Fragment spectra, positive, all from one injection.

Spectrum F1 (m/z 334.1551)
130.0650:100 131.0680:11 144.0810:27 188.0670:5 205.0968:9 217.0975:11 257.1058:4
Tentatively O=C(O)C(Cc1c[nH]c2ccccc12)NCc1c[nH]c2ccccc12 (C20H19N3O2, [M+H]+). RT 2.8 min.
Peaks:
  m/z 130.0650 C9H8N+
  m/z 144.0810 C10H10N+ (loss of C10H10N2O2)
  m/z 205.0968 C11H13N2O2+ (loss of C9H7N)
  m/z 217.0975 C12H13N2O2+ (loss of C8H7N)
Possible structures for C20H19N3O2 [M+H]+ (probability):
  O=C(O)C(Cc1c[nH]c2ccccc12)NCc1c[nH]c2ccccc12, p=64%
  none of these, p=36%

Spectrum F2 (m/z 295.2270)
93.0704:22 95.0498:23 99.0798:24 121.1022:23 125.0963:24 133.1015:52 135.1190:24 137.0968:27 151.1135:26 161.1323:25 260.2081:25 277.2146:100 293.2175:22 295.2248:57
Fragments with one fitting formula: 161.1323 C12H17+, 133.1015 C10H13+, 125.0963 C8H13O+. RT 3.0 min.

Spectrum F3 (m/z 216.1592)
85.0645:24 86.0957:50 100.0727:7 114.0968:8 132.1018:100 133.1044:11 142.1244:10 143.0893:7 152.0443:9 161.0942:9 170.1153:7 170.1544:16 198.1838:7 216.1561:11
Likely Ethyl 3-(N-butylacetamido)propionate, CCCCN(CCC(=O)OCC)C(C)=O (C11H21NO3, [M+H]+). Class: Carboxylic acids and derivatives. A better scan would help confirm this. RT 2.8 min.
Peaks:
  m/z 85.0645 C5H9O+ (loss of C6H13NO2)
  m/z 86.0957 C5H12N+ (loss of C6H10O3)
  m/z 132.1018 C6H14NO2+ (loss of C5H8O)
  m/z 170.1544 C10H20NO+ (loss of CH2O2)
Possible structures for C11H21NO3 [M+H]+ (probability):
  Ethyl 3-(N-butylacetamido)propionate, CCCCN(CCC(=O)OCC)C(C)=O, p=89%
  none of these, p=11%

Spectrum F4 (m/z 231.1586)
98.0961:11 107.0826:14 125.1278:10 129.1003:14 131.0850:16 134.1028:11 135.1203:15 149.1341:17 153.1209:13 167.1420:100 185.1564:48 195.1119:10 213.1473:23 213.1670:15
Precursor loses H2O to 213.1473, CH2O2 + H2O to 167.1420. Fragments with one fitting formula: 98.0961 C6H12N+. RT 3.1 min.

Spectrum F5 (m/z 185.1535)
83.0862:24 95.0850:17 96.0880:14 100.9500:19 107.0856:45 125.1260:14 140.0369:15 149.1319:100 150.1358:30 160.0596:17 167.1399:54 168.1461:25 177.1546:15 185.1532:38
[M+H]+ of C11H20O2; a weak lead is gamma-Undecalactone, CCCCCCCC1CCC(=O)O1 or something close to it. RT 3.1 min.

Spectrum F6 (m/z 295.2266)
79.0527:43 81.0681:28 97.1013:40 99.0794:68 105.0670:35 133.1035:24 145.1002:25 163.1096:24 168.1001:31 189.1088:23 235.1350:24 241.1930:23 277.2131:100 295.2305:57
Fragments with one fitting formula: 97.1013 C7H13+. RT 3.0 min.

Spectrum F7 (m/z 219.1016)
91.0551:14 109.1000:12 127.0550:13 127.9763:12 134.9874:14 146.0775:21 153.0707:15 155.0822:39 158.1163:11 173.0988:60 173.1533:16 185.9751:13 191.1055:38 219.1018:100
Composition C13H15O3+; not identified further. A better scan would help confirm this. RT 2.8 min.

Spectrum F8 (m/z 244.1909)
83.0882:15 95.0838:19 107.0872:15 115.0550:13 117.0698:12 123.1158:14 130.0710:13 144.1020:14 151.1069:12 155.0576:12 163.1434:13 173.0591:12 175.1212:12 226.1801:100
Ion formula probably C13H26NO3+. RT 3.0 min.

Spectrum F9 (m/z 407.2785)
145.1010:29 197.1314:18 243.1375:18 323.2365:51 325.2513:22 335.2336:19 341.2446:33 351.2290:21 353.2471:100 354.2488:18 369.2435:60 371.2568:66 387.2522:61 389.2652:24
Likely 3-alpha-7-beta-12-keto, CC(CCC(=O)O)C1CCC2C3C(O)CC4CC(O)CCC4(C)C3CC(=O)C12C or a close isomer (C24H38O5, [M+H]+). RT 2.9 min.

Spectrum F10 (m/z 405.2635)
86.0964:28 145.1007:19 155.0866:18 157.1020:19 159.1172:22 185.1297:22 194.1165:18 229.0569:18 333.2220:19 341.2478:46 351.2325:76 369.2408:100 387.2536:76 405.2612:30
Precursor loses H2O to 387.2536, 3 H2O to 351.2325, CH2O2 + H2O to 341.2478. Fragments with one fitting formula: 159.1172 C12H15+, 145.1007 C11H13+, 86.0964 C5H12N+. Possible markers: 86.0964 (leucine or isoleucine immonium). RT 3.0 min.

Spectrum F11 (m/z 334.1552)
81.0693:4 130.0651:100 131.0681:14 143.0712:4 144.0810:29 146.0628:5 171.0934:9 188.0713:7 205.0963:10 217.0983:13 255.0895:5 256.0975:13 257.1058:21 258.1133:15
Ion C20H20N3O2+, likely [M+H]+ of C20H19N3O2; structure open. Class: Indoles and derivatives. RT 2.8 min.
Peaks:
  m/z 81.0693 C6H9+
  m/z 130.0651 C9H8N+
  m/z 144.0810 C10H10N+ (loss of C10H10N2O2)
  m/z 188.0713 C11H10NO2+ (loss of C9H10N2)
  m/z 205.0963 C11H13N2O2+ (loss of C9H7N)
Possible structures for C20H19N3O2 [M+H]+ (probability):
  O=C(O)C(Cc1c[nH]c2ccccc12)NCc1c[nH]c2ccccc12, p=30%
  CC1(OC(=O)C(N)Cc2c[nH]c3ccccc23)C=Nc2ccccc21, p=5%
  none of these, p=65%

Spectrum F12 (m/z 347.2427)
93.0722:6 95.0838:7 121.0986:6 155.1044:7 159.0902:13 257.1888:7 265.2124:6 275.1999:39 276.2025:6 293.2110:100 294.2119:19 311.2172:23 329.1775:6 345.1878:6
Ion formula probably C18H35O6+. A better scan would help confirm this. RT 3.0 min.
Peaks:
  m/z 275.1999 C18H27O2+ (loss of H8O4)
  m/z 293.2110 C18H29O3+ (loss of 3 H2O)
Possible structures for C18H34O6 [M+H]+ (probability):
  Phloionic acid, O=C(O)CCCCCCCC(O)C(O)CCCCCCCC(=O)O, p=28%
  none of these, p=72%

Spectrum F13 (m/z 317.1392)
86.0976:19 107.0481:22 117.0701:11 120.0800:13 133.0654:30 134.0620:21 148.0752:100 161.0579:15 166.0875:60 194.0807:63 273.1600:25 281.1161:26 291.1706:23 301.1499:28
Fragments with one fitting formula: 117.0701 C9H9+. RT 2.7 min.

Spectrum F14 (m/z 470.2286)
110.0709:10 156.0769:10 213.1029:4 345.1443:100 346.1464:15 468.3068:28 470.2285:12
Fragments with one fitting formula: 156.0769 C6H10N3O2+, 110.0709 C5H8N3+. RT 2.9 min.

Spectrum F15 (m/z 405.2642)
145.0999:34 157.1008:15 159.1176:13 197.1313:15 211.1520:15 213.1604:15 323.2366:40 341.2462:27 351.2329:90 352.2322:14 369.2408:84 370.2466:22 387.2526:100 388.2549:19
Ion C24H37O5+, likely [M+H]+ of C24H36O5; structure open. RT 3.0 min.
Peaks:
  m/z 157.1008 C12H13+
  m/z 159.1176 C12H15+
  m/z 323.2366 C23H31O+ (loss of CH6O4)
  m/z 341.2462 C23H33O2+ (loss of CH2O2 + H2O)
  m/z 351.2329 C24H31O2+ (loss of 3 H2O)
  m/z 387.2526 C24H35O4+ (loss of H2O)
Possible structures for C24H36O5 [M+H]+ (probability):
  7beta-hydroxy-3,12-dioxo-5beta-cholan-24-oate, CC(CCC(=O)O)C1CCC2C3C(O)CC4CC(=O)CCC4(C)C3CC(=O)C12C, p=19%
  3alpha-Hydroxy-1,7-dioxo-5beta-cholan-24-oic Acid, CC(CCC(=O)O)C1CCC2C3C(=O)CC4CC(O)CC(=O)C4(C)C3CCC12C, p=5%
  6,7-diketolithocholic acid, CC(CCC(=O)O)C1CCC2C3C(=O)C(=O)C4CC(O)CCC4(C)C3CCC12C, p=5%
  2beta,3beta-Dihydroxy-6-oxo-5alpha-chol-7-en-24-oic acid, CC(CCC(=O)O)C1CCC2C3=CC(=O)C4CC(O)C(O)CC4(C)C3CCC21C, p=3%
  none of these, p=68%

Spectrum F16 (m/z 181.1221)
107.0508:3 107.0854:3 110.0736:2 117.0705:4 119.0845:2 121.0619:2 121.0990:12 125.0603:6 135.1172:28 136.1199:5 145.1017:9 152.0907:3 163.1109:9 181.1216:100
Ion C11H17O2+, likely [M+H]+ of C11H16O2; structure open. Class: Lactones. RT 3.0 min.
Peaks:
  m/z 107.0854 C8H11+ (loss of C3H6O2)
  m/z 117.0705 C9H9+ (loss of C2H8O2)
  m/z 119.0845 C9H11+ (loss of C2H6O2)
  m/z 125.0603 C7H9O2+ (loss of C4H8)
  m/z 135.1172 C10H15+ (loss of CH2O2)
  m/z 145.1017 C11H13+ (loss of 2 H2O)
  m/z 163.1109 C11H15O+ (loss of H2O)
  m/z 181.1216 C11H17O2+ (precursor)
Possible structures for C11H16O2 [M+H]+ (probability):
  Dihydroactinidiolide, CC1(C)CCCC2(C)OC(=O)C=C12, p=23%
  C=CCC12CCCC1(C)CC(=O)O2, p=6%
  4,4,7a-trimethyl-3a,5-dihydro-3H-1-benzofuran-2-one, CC1(C)CC=CC2(C)OC(=O)CC12 (in silico), p=3%
  none of these, p=68%

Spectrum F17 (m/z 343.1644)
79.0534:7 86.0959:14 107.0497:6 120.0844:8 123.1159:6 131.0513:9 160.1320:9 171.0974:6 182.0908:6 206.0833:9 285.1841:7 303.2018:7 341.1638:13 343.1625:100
Fragments with one fitting formula: 86.0959 C5H12N+. Possible markers: 86.0959 (leucine or isoleucine immonium). RT 2.7 min.

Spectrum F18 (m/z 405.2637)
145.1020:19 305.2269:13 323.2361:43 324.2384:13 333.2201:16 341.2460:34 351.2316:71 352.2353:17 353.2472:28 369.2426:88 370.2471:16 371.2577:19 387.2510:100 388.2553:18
Composition C24H37O5+; not identified further. Class: Steroids and steroid derivatives. RT 2.9 min.
Peaks:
  m/z 145.1020 C11H13+
  m/z 305.2269 C23H29+ (loss of CH8O5)
  m/z 323.2361 C23H31O+ (loss of CH6O4)
  m/z 333.2201 C24H29O+ (loss of H8O4)
  m/z 351.2316 C24H31O2+ (loss of 3 H2O)
  m/z 369.2426 C24H33O3+ (loss of 2 H2O)

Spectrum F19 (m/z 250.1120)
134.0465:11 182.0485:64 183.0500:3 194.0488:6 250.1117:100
Ion C11H16N5S+, likely [M+H]+ of C11H15N5S; structure open. A better scan would help confirm this. RT 3.1 min.
Peaks:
  m/z 134.0465 C5H4N5+ (loss of C6H12S)
  m/z 182.0485 C6H8N5S+ (loss of C5H8)
  m/z 194.0488 C7H8N5S+ (loss of C4H8)
  m/z 250.1117 C11H16N5S+ (precursor)
Possible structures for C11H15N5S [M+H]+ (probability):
  N-(3-methylbut-2-enyl)-2-methylsulfanyl-7H-purin-6-amine, CSc1nc(NCC=C(C)C)c2[nH]cnc2n1, p=13%
  none of these, p=87%

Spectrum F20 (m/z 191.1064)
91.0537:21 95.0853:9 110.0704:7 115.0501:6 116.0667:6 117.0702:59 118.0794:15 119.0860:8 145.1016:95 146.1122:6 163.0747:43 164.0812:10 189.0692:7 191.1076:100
Ion C12H15O2+, likely [M+H]+ of C12H14O2; structure open. RT 2.8 min.
Peaks:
  m/z 91.0537 C7H7+ (loss of C5H8O2)
  m/z 95.0853 C7H11+ (loss of C5H4O2)
  m/z 117.0702 C9H9+ (loss of C3H6O2)
  m/z 119.0860 C9H11+ (loss of C3H4O2)
  m/z 145.1016 C11H13+ (loss of CH2O2)
  m/z 163.0747 C10H11O2+ (loss of C2H4)
  m/z 191.1076 C12H15O2+ (precursor)

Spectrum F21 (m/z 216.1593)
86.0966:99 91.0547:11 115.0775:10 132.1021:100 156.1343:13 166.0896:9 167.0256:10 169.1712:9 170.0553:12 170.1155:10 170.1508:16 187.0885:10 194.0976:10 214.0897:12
Likely Ethyl 3-(N-butylacetamido)propionate, CCCCN(CCC(=O)OCC)C(C)=O (C11H21NO3, [M+H]+). Class: Carboxylic acids and derivatives. A better scan would help confirm this. RT 2.7 min.
Peaks:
  m/z 86.0966 C5H12N+ (loss of C6H10O3)
  m/z 91.0547 C7H7+ (loss of C4H15NO3)
  m/z 132.1021 C6H14NO2+ (loss of C5H8O)
Possible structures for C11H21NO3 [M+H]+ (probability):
  Ethyl 3-(N-butylacetamido)propionate, CCCCN(CCC(=O)OCC)C(C)=O, p=89%
  none of these, p=11%

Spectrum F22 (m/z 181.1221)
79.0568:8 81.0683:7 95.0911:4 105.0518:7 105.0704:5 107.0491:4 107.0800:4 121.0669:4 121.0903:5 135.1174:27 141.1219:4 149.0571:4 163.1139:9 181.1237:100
Precursor loses CH2O2 to 135.1174. Fragments with one fitting formula: 107.0491 C7H7O+, 105.0704 C8H9+. RT 3.0 min.

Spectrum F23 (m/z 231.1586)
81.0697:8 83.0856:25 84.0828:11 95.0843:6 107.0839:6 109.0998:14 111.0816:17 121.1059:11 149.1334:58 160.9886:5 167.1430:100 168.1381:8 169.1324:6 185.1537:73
Precursor loses CH2O2 to 185.1537, CH2O2 + H2O to 167.1430. Fragments with one fitting formula: 168.1381 C10H18NO+, 167.1430 C11H19O+, 83.0856 C6H11+, 81.0697 C6H9+. RT 3.1 min.

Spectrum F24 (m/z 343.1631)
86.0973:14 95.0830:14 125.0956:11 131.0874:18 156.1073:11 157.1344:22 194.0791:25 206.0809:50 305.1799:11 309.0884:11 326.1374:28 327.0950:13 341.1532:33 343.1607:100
Composition C17H24N2NaO4+; not identified further. This ion alone may not settle the call. RT 2.7 min.

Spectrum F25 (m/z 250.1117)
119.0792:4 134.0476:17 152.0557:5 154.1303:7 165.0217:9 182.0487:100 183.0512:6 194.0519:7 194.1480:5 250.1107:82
Tentatively N-(3-methylbut-2-enyl)-2-methylsulfanyl-7H-purin-6-amine, CSc1nc(NCC=C(C)C)c2[nH]cnc2n1 (C11H15N5S, [M+H]+). A better scan would help confirm this. RT 3.1 min.
Peaks:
  m/z 182.0487 C6H8N5S+ (loss of C5H8)
  m/z 250.1107 C11H16N5S+ (precursor)
Possible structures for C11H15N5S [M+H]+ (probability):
  N-(3-methylbut-2-enyl)-2-methylsulfanyl-7H-purin-6-amine, CSc1nc(NCC=C(C)C)c2[nH]cnc2n1, p=53%
  none of these, p=47%

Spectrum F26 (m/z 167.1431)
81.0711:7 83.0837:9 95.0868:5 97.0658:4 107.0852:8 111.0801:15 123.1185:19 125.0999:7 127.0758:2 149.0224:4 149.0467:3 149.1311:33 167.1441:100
Composition C11H19O+; not identified further. RT 3.1 min.

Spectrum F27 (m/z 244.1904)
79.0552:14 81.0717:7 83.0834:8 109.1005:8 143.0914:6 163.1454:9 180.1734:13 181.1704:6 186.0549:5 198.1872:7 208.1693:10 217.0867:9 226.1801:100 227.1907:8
[M+H]+ of C13H25NO3; a weak lead is N-Undecanoylglycine, CCCCCCCCCCC(=O)NCC(=O)O or something close to it. RT 3.0 min.
Peaks:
  m/z 109.1005 C8H13+ (loss of C5H13NO3)
  m/z 208.1693 C13H22NO+ (loss of 2 H2O)
  m/z 226.1801 C13H24NO2+ (loss of H2O)
Possible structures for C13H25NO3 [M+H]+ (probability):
  N-Undecanoylglycine, CCCCCCCCCCC(=O)NCC(=O)O, p=44%
  none of these, p=56%

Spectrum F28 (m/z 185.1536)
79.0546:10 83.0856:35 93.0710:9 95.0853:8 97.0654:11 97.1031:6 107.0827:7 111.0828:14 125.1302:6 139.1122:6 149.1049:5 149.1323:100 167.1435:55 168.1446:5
Likely delta-Undecalactone, CCCCCCC1CCCC(=O)O1 or a close isomer (C11H20O2, [M+H]+). RT 3.1 min.
Peaks:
  m/z 79.0546 C6H7+ (loss of C5H14O2)
  m/z 83.0856 C6H11+ (loss of C5H10O2)
  m/z 95.0853 C7H11+ (loss of C4H10O2)
  m/z 97.0654 C6H9O+ (loss of C5H12O)
  m/z 139.1122 C9H15O+ (loss of C2H6O)
  m/z 149.1323 C11H17+ (loss of 2 H2O)
  m/z 167.1435 C11H19O+ (loss of H2O)
Possible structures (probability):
  delta-Undecalactone, CCCCCCC1CCCC(=O)O1 as [M+H]+, p=11%
  3S-hydroxy-undecanoic acid, CCCCCCCCC(O)CC(=O)O as [M+H-H2O]+, p=5%
  gamma-Undecalactone, CCCCCCCC1CCC(=O)O1 as [M+H]+, p=5%
  CCCCCCC1(C)CCC(=O)O1 as [M+H]+, p=4%
  none of these, p=75%

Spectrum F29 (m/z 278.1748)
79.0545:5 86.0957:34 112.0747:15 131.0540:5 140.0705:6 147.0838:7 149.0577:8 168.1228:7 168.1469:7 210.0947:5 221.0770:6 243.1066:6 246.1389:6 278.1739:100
Ion formula probably C16H24NO3+. RT 2.9 min.

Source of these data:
Source: Homo sapiens
MS platform: maXis
Sample metadata: method: RP C18 LC-MS/MS positive, maXis qTOF; material: feces (swab extract); extract: 90% ethanol
Title: AMG 500 antibiotics 09222016
